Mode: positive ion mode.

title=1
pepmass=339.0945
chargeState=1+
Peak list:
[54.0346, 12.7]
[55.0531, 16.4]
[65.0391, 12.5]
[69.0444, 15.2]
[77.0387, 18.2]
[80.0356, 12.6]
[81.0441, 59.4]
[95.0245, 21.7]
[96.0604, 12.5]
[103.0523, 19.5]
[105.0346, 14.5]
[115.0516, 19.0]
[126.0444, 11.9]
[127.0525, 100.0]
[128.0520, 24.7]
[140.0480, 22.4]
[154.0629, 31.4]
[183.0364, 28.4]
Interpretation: Small ions: 77.0387 C6H5+, 69.0444 C3H5N2+, 65.0391 C5H5+, 55.0531 C4H7+, 54.0346 C3H4N+. Observed at 74 s.

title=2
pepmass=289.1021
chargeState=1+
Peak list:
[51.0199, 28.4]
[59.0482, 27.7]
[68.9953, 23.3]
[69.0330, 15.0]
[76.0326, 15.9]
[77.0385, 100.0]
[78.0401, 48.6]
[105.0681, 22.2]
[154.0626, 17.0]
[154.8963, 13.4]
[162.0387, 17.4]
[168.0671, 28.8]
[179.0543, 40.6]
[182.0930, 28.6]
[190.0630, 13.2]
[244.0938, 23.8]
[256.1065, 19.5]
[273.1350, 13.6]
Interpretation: Small ions: 77.0385 C6H5+, 59.0482 C3H7O+. Observed at 97 s.

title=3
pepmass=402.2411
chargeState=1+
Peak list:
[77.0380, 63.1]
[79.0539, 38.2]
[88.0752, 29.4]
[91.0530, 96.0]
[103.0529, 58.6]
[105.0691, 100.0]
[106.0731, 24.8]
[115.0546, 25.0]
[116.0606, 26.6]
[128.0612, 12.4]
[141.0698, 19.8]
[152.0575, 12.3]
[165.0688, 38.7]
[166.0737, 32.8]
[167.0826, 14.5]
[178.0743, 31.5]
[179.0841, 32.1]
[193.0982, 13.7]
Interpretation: Small ions: 141.0698 C11H9+, 115.0546 C9H7+, 88.0752 C4H10NO+. Observed at 127 s.

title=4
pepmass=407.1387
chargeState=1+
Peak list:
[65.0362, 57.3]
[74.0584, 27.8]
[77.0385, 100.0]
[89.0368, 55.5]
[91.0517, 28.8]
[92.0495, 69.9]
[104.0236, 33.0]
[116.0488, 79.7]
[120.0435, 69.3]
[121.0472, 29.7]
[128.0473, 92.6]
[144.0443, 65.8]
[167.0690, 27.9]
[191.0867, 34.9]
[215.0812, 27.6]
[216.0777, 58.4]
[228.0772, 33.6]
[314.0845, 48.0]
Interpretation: Small ions: 92.0495 C6H6N+, 77.0385 C6H5+, 74.0584 C3H8NO+. Observed at 132 s.

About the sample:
Source: Antarctic bacteria
Acquired on: Agilent QTOF
Study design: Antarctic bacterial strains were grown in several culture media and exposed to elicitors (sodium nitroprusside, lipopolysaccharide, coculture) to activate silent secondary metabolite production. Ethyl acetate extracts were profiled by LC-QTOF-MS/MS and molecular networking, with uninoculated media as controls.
Medium: CGA
Study: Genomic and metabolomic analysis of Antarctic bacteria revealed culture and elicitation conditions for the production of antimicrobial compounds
Keywords: Metabolome, Antarctic, Bacteria
